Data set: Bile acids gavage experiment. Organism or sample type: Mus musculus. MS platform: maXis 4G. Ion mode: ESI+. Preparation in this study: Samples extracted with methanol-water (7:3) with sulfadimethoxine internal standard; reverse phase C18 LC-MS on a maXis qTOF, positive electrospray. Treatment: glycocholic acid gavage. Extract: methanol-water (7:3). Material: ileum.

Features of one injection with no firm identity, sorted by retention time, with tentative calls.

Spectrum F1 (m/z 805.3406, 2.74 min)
	84.080|2 <C5H10N+>
	86.096|2 <C5H12N+>
	129.102|40 <C6H13N2O+>
	201.081|2 <C7H13N4OS+>
	213.085|10
	221.095|3
	226.118|18 <C10H16N3O3+>
	227.122|3
	229.155|2 <C11H21N2O3+>
	243.134|2
	244.127|29
	245.130|4
	316.130|3
	344.130|6
	355.158|7
	356.154|4
	373.169|15
	427.199|2
	433.171|33
	434.178|9
	435.171|3
	470.219|5
	489.261|4
	561.283|4
	567.239|2
	585.252|5
	586.247|4
	588.300|2
	676.301|3
	688.312|4
	716.291|9 <C29H46N7O12S+>
	787.333|3 <C32H51N8O13S+>
	788.330|3
	801.423|4
	803.379|5
	805.338|100 <precursor>
What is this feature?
Ion formula probably C32H53N8O14S+.

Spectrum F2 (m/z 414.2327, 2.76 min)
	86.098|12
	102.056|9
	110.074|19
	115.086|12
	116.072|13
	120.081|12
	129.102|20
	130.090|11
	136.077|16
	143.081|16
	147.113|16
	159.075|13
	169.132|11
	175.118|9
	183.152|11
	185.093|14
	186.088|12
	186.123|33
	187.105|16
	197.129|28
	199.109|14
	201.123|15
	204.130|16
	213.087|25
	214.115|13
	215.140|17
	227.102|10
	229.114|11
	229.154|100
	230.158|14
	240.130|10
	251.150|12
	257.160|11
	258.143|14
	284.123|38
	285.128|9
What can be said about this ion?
Small ions: 143.081 C6H11N2O2+, 120.081 C8H10N+, 115.086 C5H11N2O+. No formula scored well. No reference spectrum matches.

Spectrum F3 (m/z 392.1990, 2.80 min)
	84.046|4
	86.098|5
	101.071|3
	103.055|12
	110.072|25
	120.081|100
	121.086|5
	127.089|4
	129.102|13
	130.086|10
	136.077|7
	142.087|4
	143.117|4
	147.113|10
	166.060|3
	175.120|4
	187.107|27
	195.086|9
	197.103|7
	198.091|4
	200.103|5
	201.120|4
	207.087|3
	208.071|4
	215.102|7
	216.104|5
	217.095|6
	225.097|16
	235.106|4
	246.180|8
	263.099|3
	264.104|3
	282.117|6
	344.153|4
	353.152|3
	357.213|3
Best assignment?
Small ions: 120.081 C8H10N+, 103.055 C8H7+. Possible markers: 120.081 (phenylalanine immonium). No formula scored well. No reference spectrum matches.

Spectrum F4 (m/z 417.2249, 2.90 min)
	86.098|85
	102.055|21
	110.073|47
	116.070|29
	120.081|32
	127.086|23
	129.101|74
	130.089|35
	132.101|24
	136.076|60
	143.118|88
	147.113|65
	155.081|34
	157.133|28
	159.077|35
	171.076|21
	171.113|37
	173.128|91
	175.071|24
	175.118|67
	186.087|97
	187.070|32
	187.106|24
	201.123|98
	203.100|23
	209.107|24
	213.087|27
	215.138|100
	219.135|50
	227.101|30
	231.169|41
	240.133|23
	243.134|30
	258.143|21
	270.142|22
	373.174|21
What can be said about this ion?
Small ions: 120.081 C8H10N+, 116.070 C5H10NO2+, 102.055 C4H8NO2+. Possible markers: 120.081 (phenylalanine immonium). No formula scored well. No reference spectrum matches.

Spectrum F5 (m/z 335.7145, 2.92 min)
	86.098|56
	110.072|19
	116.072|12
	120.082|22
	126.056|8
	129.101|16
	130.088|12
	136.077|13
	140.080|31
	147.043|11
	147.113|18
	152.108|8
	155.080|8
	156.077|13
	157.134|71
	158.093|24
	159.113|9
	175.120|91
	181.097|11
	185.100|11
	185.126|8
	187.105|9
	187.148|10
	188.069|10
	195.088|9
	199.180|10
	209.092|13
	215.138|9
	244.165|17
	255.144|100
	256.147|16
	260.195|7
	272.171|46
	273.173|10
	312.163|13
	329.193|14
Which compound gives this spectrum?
Small ions: 120.082 C8H10N+. Possible markers: 120.082 (phenylalanine immonium). No formula scored well. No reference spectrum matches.

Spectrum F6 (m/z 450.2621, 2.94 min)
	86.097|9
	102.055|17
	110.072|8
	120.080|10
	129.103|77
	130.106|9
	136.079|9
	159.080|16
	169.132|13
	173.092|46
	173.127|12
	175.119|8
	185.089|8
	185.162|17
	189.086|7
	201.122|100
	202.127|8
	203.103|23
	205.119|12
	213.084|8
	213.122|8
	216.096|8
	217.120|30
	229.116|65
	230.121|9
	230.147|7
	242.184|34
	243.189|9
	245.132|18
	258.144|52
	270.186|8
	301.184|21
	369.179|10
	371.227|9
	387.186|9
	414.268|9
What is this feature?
Ion formula probably C28H36NO4+. The call may need more than this one scan. Much of the strong signal is not assigned to this ion.

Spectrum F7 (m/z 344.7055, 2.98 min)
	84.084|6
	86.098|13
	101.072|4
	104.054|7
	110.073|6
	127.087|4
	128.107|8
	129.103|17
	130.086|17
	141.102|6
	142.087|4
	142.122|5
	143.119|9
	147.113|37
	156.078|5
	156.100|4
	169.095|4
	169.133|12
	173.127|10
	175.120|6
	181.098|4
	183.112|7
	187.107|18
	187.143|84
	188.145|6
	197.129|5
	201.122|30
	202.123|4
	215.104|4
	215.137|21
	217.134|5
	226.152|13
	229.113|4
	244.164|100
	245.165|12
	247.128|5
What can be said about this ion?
Small ions: 129.103 C6H13N2O+, 128.107 C7H14NO+. No formula scored well. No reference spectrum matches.

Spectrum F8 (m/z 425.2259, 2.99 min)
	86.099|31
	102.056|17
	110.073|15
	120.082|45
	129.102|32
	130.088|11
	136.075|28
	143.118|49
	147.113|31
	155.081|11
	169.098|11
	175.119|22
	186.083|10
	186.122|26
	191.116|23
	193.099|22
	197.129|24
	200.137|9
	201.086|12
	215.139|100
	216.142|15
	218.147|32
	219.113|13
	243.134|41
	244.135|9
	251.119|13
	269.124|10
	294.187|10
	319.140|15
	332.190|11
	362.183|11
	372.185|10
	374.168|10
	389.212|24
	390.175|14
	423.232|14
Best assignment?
Small ions: 143.118 C7H15N2O+, 120.082 C8H10N+. Possible markers: 120.082 (phenylalanine immonium). No formula scored well. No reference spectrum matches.

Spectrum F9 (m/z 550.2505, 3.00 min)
	86.097|9 <C5H12N+>
	102.056|9 <C4H8NO2+>
	110.071|9 <C5H8N3+>
	116.070|8 <C5H10NO2+>
	120.080|16 <C8H10N+>
	127.088|9
	129.104|29
	132.081|8 <C9H10N+>
	136.075|29
	155.083|27 <C7H11N2O2+>
	159.078|12
	167.083|10
	171.112|17 <C8H15N2O2+>
	175.121|11
	187.107|100 <C8H15N2O3+>
	188.110|19
	189.092|8 <C12H13O2+>
	199.106|20 <C7H13N5O2+•>
	199.178|9
	201.121|26
	207.108|8 <C6H15N4O4+>
	212.100|10
	213.089|9
	217.082|19 <C8H13N2O5+>
	226.121|11
	229.123|8 <C15H17O2+>
	235.106|65
	236.111|11
	244.106|9
	244.127|9
	249.157|9
	256.128|21 <C11H18N3O4+>
	263.097|11
	274.137|38 <C6H20N5O7+>
	300.138|8 <C21H18NO+>
	318.161|8 <C8H24N5O8+>
Which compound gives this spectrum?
Ion C25H36N5O9+, likely [M+H]+ of C25H35N5O9; structure open. Class: Polypeptides. This scan alone may not settle the call.
Candidates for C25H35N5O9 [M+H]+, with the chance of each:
CC(NC(=O)C1CCCN1C(=O)C(NC(=O)C(Cc1ccccc1)NC(=O)C(N)CC(=O)O)C(C)O)C(=O)O (in silico), p=0.17
something else, p=0.83

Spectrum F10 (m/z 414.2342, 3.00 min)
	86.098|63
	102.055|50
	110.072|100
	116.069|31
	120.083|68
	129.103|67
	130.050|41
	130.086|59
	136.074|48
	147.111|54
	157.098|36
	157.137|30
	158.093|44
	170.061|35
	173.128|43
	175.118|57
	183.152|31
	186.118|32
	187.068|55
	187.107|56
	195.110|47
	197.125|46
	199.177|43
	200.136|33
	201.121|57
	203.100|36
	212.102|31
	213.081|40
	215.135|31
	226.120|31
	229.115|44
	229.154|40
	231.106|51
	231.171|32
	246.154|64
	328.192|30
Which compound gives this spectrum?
Small ions: 130.050 C5H8NO3+, 129.103 C6H13N2O+, 102.055 C4H8NO2+. No formula scored well. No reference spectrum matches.

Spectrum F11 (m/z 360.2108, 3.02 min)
	84.046|28
	84.083|11
	86.098|23
	102.055|38 <C4H8NO2+>
	103.053|14 <C8H7+>
	110.072|32 <C5H8N3+>
	115.058|8
	120.083|43
	121.085|7
	129.065|26 <C5H9N2O2+>
	129.101|11 <C6H13N2O+>
	130.088|19
	132.103|26
	136.077|10
	141.103|8 <C7H13N2O+>
	144.064|7
	147.114|10
	156.076|10 <C6H10N3O2+>
	156.105|14
	158.093|9 <C6H12N3O2+>
	176.083|7
	176.106|11
	183.112|13 <C9H15N2O2+>
	187.110|9
	187.143|11 <C9H19N2O2+>
	189.090|8 <C12H13O2+>
	195.082|6 <C14H11O+>
	196.144|9 <C10H18N3O+>
	197.128|100 <C10H17N2O2+>
	198.133|15
	201.121|43
	229.115|7
	242.149|14 <C11H20N3O3+>
	243.132|23
	244.133|8
	248.158|8
Identity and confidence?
Ion C16H30N3O6+, likely [M+H]+ of C16H29N3O6; structure open. This scan alone may not settle the call.

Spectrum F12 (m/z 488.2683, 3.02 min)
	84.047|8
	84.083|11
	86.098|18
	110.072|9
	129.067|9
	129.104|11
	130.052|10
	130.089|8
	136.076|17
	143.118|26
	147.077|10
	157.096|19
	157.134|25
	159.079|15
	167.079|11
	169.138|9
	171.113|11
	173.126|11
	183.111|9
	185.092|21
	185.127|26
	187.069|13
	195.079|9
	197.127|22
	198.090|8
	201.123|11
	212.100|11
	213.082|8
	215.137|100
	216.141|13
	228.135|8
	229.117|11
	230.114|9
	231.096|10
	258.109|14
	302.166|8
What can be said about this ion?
Small ions: 157.134 C8H17N2O+, 136.076 C8H10NO+. Possible markers: 136.076 (tyrosine immonium). No formula scored well. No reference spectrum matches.

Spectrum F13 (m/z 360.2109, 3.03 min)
	84.046|74
	84.083|59
	86.098|100
	91.056|11
	95.061|12 <C5H7N2+>
	102.056|64
	103.056|21
	110.073|64
	115.089|10
	116.072|11
	118.087|19 <C5H12NO2+>
	120.061|11
	120.081|100 <C8H10N+>
	126.054|12 <C6H8NO2+>
	129.067|25 <C5H9N2O2+>
	129.103|30 <C6H13N2O+>
	130.070|11
	130.088|20
	132.081|11 <C9H10N+>
	132.101|34 <C6H14NO2+>
	136.075|32 <C8H10NO+>
	143.118|20 <C7H15N2O+>
	147.112|11 <C6H15N2O2+>
	156.103|10 <C8H14NO2+>
	169.135|14 <C9H17N2O+>
	175.118|13
	176.106|18 <C11H14NO+>
	183.114|37 <C9H15N2O2+>
	184.111|13 <C13H14N+>
	187.143|27
	197.128|86 <C10H17N2O2+>
	198.128|10 <C14H16N+>
	201.122|37
	215.135|17
	229.118|25 <C10H17N2O4+>
	243.131|20
Identity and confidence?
Ion C16H30N3O6+, likely [M+H]+ of C16H29N3O6; structure open.

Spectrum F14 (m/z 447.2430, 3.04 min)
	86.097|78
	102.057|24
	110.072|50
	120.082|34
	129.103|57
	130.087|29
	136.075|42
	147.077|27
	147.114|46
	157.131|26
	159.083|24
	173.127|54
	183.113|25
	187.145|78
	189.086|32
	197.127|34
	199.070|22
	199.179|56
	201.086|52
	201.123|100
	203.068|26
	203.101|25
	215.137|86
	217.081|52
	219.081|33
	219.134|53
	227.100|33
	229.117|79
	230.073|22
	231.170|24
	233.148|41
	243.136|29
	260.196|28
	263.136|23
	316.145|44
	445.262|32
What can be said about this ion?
Small ions: 130.087 C6H12NO2+, 129.103 C6H13N2O+. No formula scored well. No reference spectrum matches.

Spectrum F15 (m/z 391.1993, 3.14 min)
	84.047|22
	84.084|19
	86.098|37
	101.072|20
	104.054|100 <C4H10NS+>
	110.072|61
	116.070|14 <C5H10NO2+>
	119.050|16
	120.081|77 <C8H10N+>
	122.063|10 <C4H12NOS+>
	129.066|11 <C5H9N2O2+>
	129.101|30 <C6H13N2O+>
	130.087|9
	132.100|19
	136.078|23
	143.118|53 <C7H15N2O+>
	149.075|35 <C5H13N2OS+>
	156.078|15
	159.090|10
	167.082|19 <C8H11N2O2+>
	169.135|12
	170.061|27 <C6H10N4S+•>
	170.135|9
	175.117|12
	178.053|12 <C6H12NO3S+>
	183.114|10 <C9H15N2O2+>
	185.091|10 <C8H13N2O3+>
	196.148|10
	197.128|67 <C10H17N2O2+>
	198.135|9
	201.124|12 <C9H17N2O3+>
	226.052|17
	235.118|9
	242.148|48
	243.138|16 <C14H17N3O+•>
	258.148|12
Best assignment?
Ion formula probably C16H31N4O5S+.
